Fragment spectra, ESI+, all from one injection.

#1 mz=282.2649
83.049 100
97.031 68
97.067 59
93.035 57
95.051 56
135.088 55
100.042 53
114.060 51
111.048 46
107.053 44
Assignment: Not annotated. Eluted at 359 s.

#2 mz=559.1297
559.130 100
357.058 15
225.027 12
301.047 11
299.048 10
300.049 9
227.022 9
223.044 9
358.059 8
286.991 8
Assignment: Tentative composition C26H25ClN6NaO3S+. A better scan would help confirm this. Eluted at 373 s.
Annotated peaks: 559.130 = precursor; 357.058 = C22H13O3S+
Candidates for C26H25ClN6O3S [M+Na]+, with the chance of each: N#CCCN(C1CCCC1)S(=O)(=O)c1ccc(Nc2ncc3c(n2)-c2ccc(Cl)cc2NC(=O)C3)cc1 (0.08); [C-]#[N+]CCN(C1CCCC1)S(=O)(=O)c1ccc(Nc2ncc3c(n2)-c2ccc(Cl)cc2NC(=O)C3)cc1 (0.03); none of these (0.89)

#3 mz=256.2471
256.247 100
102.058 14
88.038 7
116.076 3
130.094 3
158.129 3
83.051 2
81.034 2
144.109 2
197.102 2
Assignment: No annotation. Eluted at 355 s.

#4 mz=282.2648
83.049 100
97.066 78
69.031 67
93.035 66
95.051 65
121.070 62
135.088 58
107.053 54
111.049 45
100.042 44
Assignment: Not annotated. Eluted at 358 s.

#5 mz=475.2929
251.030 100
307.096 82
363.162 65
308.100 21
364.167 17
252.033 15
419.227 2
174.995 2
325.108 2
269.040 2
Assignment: Tentative composition C26H35N8O+. This ion alone may not settle the call. Some main peaks are unassigned, so the spectrum may be mixed. Eluted at 343 s.

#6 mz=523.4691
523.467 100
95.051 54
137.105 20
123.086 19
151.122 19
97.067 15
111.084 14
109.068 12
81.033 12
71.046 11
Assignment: Fragments with one fitting formula: 81.033 C5H5O+. Eluted at 390 s.

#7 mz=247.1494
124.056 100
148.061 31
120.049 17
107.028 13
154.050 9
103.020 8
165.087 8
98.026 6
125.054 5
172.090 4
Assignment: Unknown. Eluted at 402 s.

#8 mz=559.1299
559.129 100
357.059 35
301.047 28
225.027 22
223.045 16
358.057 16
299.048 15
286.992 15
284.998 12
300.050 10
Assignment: Tentative composition C26H25ClN6NaO3S+. A better scan would help confirm this. Eluted at 371 s.
Annotated peaks: 559.129 = precursor; 223.045 = C14H9NS+•
Candidates for C26H25ClN6O3S [M+Na]+, with the chance of each: N#CCCN(C1CCCC1)S(=O)(=O)c1ccc(Nc2ncc3c(n2)-c2ccc(Cl)cc2NC(=O)C3)cc1 (0.08); [C-]#[N+]CCN(C1CCCC1)S(=O)(=O)c1ccc(Nc2ncc3c(n2)-c2ccc(Cl)cc2NC(=O)C3)cc1 (0.03); none of these (0.89)

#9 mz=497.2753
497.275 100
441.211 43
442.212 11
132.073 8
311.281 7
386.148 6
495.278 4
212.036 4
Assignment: Tentative composition C26H34N8NaO+. A better scan would help confirm this. Eluted at 344 s.
Annotated peaks: 497.275 = precursor; 441.211 = C22H26N8NaO+ loss of C4H8

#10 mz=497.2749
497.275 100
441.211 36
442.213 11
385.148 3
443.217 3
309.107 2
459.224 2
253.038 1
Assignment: Tentative composition C26H34N8NaO+. A better scan would help confirm this. Eluted at 340 s.
Annotated peaks: 497.275 = precursor; 441.211 = C22H26N8NaO+ loss of C4H8

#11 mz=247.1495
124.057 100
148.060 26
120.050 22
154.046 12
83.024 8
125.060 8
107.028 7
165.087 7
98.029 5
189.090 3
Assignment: No annotation. Eluted at 404 s.

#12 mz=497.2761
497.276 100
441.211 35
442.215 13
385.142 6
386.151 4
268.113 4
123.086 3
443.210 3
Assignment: Tentative composition C27H37N4O5+. A better scan would help confirm this. Eluted at 352 s.

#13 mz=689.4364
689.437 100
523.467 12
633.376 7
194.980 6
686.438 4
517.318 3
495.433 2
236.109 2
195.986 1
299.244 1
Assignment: Tentative composition C34H67NaO10P+. A better scan would help confirm this. Eluted at 377 s.

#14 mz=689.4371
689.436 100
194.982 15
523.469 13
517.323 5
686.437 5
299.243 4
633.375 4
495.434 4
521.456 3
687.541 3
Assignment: Tentative composition C34H67NaO10P+. Eluted at 380 s.
Annotated peaks: 689.436 = precursor; 633.375 = C30H59NaO10P+ loss of C4H8; 523.469 = C31H64NaO4+ loss of C3H3O6P

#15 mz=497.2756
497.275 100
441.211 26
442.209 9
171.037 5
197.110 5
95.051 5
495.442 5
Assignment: Tentative composition C27H37N4O5+. A better scan would help confirm this. Eluted at 354 s.

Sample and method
Study organism: Skin microbe isolates
Instrument: impact HD
Medium: TSB
Material: culture extract of skin isolate
Extract: SPE HLB, 100% MeOH elution
Setting: human skin isolate
Title: Human Skin Microbiome Isolates
Tags: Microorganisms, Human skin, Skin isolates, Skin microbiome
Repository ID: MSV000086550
